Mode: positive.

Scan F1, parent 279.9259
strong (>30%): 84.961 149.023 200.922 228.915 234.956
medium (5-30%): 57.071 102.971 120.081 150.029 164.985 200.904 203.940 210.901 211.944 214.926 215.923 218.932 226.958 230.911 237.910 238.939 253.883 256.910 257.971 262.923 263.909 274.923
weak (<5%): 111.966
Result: No confident formula. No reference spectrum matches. Elutes at 48 s.

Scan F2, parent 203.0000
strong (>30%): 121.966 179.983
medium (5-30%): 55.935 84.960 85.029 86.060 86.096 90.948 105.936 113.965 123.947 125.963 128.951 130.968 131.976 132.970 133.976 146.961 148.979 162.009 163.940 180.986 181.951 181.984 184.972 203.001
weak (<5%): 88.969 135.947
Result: No confident formula. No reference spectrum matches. Elutes at 21 s.

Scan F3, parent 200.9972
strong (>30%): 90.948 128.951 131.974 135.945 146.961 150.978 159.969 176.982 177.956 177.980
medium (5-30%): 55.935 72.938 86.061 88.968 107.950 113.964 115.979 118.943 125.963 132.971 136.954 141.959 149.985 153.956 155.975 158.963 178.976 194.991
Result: Reads as inorganic or metal-containing ion. Elutes at 26 s.

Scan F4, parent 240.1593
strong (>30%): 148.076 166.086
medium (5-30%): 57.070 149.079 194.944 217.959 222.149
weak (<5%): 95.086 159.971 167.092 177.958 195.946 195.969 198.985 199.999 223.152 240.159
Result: Mass differences fit H2O to 222.149. Ranked ion formulas (unconfirmed): C13H22NO3+ (29% of fragment height). Assuming C13H22NO3+: assigned ions: 222.149 C13H20NO2+, 166.086 C9H12NO2+, 57.070 C4H9+. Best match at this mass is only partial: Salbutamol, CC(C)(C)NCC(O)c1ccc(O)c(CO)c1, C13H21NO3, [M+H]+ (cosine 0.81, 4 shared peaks). Elutes at 31 s.

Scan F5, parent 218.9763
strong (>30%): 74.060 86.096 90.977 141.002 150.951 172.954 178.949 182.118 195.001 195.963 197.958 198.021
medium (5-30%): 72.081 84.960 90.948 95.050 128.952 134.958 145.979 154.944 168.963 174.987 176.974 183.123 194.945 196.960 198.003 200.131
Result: Mass differences fit CO2 to 174.987. No confident formula. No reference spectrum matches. Elutes at 20 s.

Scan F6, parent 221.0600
strong (>30%): 186.090 [C10H10N4+•] 221.059 [precursor]
medium (5-30%): 185.082 [C10H9N4+ loss of HCl]
weak (<5%): 107.060 108.068 169.063 174.985 176.981 187.094 198.019 199.996
Result: Ion C10H10ClN4+, likely [M+H]+ of C10H9ClN4; structure open. Elutes at 42 s.
Candidates for C10H9ClN4 [M+H]+, with the chance of each: 27% 4-N-(5-chloropyrimidin-2-yl)benzene-1,4-diamine, Nc1ccc(Nc2ncc(Cl)cn2)cc1; 12% Nc1ccc(Nc2nccc(Cl)n2)cc1 (in silico); 3% 4-N-(6-chloropyridazin-3-yl)benzene-1,4-diamine, Nc1ccc(Nc2ccc(Cl)nn2)cc1; 58% something else

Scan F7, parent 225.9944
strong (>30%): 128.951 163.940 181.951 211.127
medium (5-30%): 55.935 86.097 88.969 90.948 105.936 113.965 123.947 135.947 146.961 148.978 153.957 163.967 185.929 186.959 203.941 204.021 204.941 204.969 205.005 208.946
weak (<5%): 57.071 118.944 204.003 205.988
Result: Reads as inorganic or metal-containing ion. Elutes at 37 s.

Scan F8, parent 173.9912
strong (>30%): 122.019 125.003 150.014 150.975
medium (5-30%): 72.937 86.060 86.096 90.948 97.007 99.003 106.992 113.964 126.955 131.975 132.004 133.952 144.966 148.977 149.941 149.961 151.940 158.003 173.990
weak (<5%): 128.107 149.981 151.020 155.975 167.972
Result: Reads as inorganic or metal-containing ion. Elutes at 46 s.

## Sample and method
MS platform: Q Exactive
Preparation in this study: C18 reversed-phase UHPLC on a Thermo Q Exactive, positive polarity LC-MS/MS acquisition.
Method: C18 RP-UHPLC, positive mode, Q Exactive
Run type: standard
Project: ONR HumanStudy
Keywords: Sleep
